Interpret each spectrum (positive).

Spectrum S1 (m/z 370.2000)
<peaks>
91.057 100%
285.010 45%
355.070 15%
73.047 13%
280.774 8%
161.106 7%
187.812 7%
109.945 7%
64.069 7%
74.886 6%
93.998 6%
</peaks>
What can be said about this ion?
Reads as siloxane background ion. Retention time: 498 s.

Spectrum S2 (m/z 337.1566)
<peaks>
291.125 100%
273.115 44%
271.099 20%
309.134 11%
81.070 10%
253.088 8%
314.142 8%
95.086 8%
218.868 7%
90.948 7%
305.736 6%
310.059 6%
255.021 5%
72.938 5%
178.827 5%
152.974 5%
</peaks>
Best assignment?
Fragments with one fitting formula: 95.086 C7H11+, 81.070 C6H9+. No confident formula. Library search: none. Retention time: 406 s.

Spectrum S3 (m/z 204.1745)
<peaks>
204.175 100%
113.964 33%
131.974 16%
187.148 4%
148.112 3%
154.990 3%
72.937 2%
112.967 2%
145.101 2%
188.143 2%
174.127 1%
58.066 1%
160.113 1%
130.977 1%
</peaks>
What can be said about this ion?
Mass differences fit NH3 to 187.148. Fragments with one fitting formula: 148.112 C10H14N+, 145.101 C11H13+. No confident formula. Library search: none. Retention time: 527 s.

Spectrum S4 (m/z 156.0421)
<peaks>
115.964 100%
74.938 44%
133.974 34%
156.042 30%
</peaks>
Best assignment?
Reads as inorganic or metal-containing ion. Retention time: 583 s.

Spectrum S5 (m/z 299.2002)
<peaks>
299.200 100% = C20H27O2+ precursor
145.101 65% = C11H13+
112.099 12%
121.101 5% = C9H13+
131.086 4% = C10H11+
171.116 4% = C13H15+
111.044 4% = C6H7O2+
125.096 3% = C8H13O+
146.105 3%
211.147 3% = C16H19+ (C4H8O2 lost)
284.173 3%
289.140 3%
95.085 2%
53.957 2%
50.080 2%
</peaks>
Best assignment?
Best ion formula, uncertain: C20H27O2+. Retention time: 264 s.
Candidates, with the chance of each: CC(C)(O)c1ccc2c(c1)CCC1C(C)(C(=O)O)CCCC21C as [M+H-H2O]+ 0.26; C=CCc1ccc2c(c1)CCC1C(C)(C(=O)O)CCCC21C as [M+H]+ 0.04; C=C(C)c1ccc2c(c1)CCC1C(C)(C(=O)O)CCCC21C as [M+H]+ 0.04; none of these 0.66

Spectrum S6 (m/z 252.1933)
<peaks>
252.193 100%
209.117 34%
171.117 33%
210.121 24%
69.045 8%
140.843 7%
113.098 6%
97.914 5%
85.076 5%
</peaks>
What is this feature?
Best ion formula, uncertain: C13H27NNaO2+. Another ion of the same compound would help confirm this. Retention time: 263 s.

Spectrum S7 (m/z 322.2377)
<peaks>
322.238 100% = C19H32NO3+ precursor
290.211 22% = C18H28NO2+ (CH4O lost)
291.215 2%
304.228 1% = C19H30NO2+ (H2O lost)
262.216 1% = C17H28NO+ (C2H4O2 lost)
179.130 1%
136.076 1%
</peaks>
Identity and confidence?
Tentatively methyl 12-(5-hydroxy-6-methyl-2-pyridinyl)dodecanoate, COC(=O)CCCCCCCCCCCc1ccc(O)c(C)n1 or a related isomer (C19H31NO3, [M+H]+). Retention time: 272 s.
Candidates for C19H31NO3 [M+H]+, with the chance of each: methyl 12-(5-hydroxy-6-methyl-2-pyridinyl)dodecanoate, COC(=O)CCCCCCCCCCCc1ccc(O)c(C)n1 0.27; none of these 0.73

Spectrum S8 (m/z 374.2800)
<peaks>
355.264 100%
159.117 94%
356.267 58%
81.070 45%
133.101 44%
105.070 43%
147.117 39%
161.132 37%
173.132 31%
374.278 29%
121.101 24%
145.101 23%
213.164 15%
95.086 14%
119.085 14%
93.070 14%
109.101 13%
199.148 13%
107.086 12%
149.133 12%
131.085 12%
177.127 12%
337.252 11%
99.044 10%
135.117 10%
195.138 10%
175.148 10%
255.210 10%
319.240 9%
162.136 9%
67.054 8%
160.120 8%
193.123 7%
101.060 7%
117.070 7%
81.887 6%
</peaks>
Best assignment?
Fragments with one fitting formula: 173.132 C13H17+, 161.132 C12H17+, 159.117 C12H15+, 149.133 C11H17+, 147.117 C11H15+, 145.101 C11H13+, 135.117 C10H15+, 133.101 C10H13+, 131.085 C10H11+, 121.101 C9H13+, 119.085 C9H11+, 117.070 C9H9+, 109.101 C8H13+, 107.086 C8H11+, 105.070 C8H9+, 99.044 C5H7O2+, 95.086 C7H11+, 93.070 C7H9+, 81.070 C6H9+, 67.054 C5H7+. No confident formula. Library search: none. Retention time: 279 s.

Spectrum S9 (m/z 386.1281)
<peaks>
386.127 100% = C18H20N5O3S+ precursor
229.108 65% = C12H13N4O+
230.115 26%
231.123 20%
108.045 7% = C6H6NO+
211.034 6%
312.078 6%
224.964 5%
</peaks>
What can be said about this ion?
Likely formula C18H19N5O3S ([M+H]+, ion C18H20N5O3S+). This scan alone may not settle the call. Retention time: 310 s.
Candidates for C18H19N5O3S [M+H]+, with the chance of each: Nc1ccc(S(=O)(=O)Nc2nc3ccccc3nc2N2CCOCC2)cc1 0.24; none of these 0.76

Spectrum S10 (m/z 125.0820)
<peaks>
125.082 100% = C5H9N4+ precursor
84.056 10% = C3H6N3+ (C2H3N lost)
83.060 7% = C4H7N2+ (CH2N2 lost)
84.045 5%
107.060 3%
69.045 1% = C3H5N2+ (C2H4N2 lost)
97.076 1%
84.081 1%
</peaks>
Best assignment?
Best ion formula, uncertain: C5H9N4+. Retention time: 706 s.

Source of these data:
Species: Rattus norvegicus
Mass spectrometer: Q Exactive
Preparation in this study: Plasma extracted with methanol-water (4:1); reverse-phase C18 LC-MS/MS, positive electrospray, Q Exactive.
Time: day 60
Method: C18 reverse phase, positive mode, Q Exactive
Material: blood plasma
Extract: methanol-water (4:1)
Light cycle: normal light-dark
Treatment: control diet
Strain: Sprague-Dawley
Latitude and longitude as deposited: 40.10 N, 102.50 W
Study: ONR Primary - Rat - plasma
